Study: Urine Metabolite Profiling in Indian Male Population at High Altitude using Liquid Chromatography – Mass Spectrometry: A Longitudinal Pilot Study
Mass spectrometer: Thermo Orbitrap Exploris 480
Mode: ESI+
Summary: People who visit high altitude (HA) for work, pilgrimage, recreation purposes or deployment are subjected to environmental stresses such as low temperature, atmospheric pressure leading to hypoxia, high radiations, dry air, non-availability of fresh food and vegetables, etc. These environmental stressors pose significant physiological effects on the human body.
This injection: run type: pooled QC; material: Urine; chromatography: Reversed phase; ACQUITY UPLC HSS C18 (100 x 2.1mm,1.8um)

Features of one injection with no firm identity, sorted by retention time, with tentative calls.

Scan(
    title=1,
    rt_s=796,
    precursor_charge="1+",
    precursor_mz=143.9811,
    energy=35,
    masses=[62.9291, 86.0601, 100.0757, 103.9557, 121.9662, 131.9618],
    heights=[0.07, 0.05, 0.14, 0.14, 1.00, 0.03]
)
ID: Likely inorganic or metal-containing ion. (p = 0.80) The spectrum may be mixed.

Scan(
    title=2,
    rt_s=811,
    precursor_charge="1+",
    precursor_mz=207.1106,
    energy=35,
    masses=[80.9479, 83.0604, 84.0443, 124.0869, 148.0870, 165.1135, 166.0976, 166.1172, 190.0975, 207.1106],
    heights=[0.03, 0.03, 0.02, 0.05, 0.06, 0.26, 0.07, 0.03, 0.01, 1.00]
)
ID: Low-mass fragments fit 166.0976 C8H12N3O+, 165.1135 C8H13N4+, 148.0870 C8H10N3+, 84.0443 C4H6NO+, 83.0604 C4H7N2+.

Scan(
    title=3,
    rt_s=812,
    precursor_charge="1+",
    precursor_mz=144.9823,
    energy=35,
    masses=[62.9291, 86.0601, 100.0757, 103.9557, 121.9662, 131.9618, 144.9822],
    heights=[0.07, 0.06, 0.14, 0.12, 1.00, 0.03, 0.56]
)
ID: Likely inorganic or metal-containing ion. (p = 0.80)

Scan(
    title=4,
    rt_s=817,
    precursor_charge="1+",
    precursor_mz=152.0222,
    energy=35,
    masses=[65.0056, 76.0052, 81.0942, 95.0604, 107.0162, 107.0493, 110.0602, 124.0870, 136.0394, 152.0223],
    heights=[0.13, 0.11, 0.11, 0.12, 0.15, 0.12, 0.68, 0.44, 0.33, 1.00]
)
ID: Composition C4H7KN3O+; not identified further. Another ion of the same compound would help confirm this.

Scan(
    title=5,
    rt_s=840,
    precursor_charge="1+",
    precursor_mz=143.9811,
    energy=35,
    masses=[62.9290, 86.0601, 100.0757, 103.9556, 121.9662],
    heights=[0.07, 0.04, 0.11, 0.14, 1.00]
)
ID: Likely inorganic or metal-containing ion. (p = 0.80) The spectrum may be mixed.

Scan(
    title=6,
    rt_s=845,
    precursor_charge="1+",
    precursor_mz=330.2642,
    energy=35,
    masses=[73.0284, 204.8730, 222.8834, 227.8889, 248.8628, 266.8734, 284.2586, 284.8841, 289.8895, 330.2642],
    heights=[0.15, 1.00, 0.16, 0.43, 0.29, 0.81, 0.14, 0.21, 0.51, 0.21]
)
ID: Composition C18H36NO4+; not identified further. This scan alone may not settle the call. Some main peaks are unassigned, so the spectrum may be mixed.

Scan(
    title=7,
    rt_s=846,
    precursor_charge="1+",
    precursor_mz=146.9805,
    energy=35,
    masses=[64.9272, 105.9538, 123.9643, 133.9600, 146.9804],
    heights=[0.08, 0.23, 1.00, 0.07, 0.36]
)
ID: Likely magnesium adduct ion: MgC2H4N2O2Cl+. (p = 0.69)

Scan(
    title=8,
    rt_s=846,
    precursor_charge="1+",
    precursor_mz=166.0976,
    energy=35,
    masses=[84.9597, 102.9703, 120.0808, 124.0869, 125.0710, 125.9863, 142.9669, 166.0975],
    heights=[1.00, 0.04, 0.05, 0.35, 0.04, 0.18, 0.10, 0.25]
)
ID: C8H12N3O+; most likely C8H11N3O as [M+H]+. No structure assigned. Some main peaks are unassigned, so the spectrum may be mixed.

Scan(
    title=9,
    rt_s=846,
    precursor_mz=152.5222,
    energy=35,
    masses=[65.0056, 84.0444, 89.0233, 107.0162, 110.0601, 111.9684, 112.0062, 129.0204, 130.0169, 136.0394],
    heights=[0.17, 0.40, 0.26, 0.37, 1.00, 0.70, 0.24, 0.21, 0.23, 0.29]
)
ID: Not annotated.

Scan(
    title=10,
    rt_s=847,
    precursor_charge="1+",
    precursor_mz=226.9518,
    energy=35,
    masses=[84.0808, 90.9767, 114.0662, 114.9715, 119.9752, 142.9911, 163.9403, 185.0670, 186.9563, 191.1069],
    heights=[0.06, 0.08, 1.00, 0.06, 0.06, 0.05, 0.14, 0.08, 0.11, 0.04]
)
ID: Unassigned.

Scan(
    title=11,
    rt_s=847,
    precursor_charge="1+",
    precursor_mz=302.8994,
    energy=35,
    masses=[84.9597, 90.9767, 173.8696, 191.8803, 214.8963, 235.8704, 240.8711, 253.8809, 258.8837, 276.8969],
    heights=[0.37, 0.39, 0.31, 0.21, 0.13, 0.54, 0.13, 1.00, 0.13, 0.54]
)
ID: Likely inorganic or metal-containing ion. (p = 0.80)

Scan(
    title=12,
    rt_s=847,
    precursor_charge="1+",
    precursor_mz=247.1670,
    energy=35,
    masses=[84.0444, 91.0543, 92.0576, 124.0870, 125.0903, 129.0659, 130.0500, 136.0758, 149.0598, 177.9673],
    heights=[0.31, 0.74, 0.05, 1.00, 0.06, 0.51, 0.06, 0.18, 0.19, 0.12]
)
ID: Best ion formula, uncertain: C12H19N6+. The call may need more than this one scan. (p = 0.77).
Assigned peaks: m/z 91.0543 C7H7+; m/z 124.0870 C6H10N3+

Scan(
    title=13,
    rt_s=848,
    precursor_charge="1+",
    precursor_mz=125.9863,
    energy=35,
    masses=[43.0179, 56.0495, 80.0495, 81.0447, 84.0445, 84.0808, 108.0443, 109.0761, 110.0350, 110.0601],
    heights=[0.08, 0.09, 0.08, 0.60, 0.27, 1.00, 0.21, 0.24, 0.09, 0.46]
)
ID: Unknown.

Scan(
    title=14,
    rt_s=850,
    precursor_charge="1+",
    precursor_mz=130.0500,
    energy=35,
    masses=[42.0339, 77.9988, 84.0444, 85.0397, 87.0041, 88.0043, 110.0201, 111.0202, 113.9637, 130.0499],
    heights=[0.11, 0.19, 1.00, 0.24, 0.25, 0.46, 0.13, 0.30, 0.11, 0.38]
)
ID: Composition C5H8NO3+; not identified further.

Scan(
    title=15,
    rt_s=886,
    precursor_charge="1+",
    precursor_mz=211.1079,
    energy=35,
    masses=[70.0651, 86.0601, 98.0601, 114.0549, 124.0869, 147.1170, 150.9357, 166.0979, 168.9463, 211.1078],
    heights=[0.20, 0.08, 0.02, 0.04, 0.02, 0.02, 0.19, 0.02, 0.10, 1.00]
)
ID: C10H15N2O3+; most likely C10H14N2O3 as [M+H]+. No structure assigned.
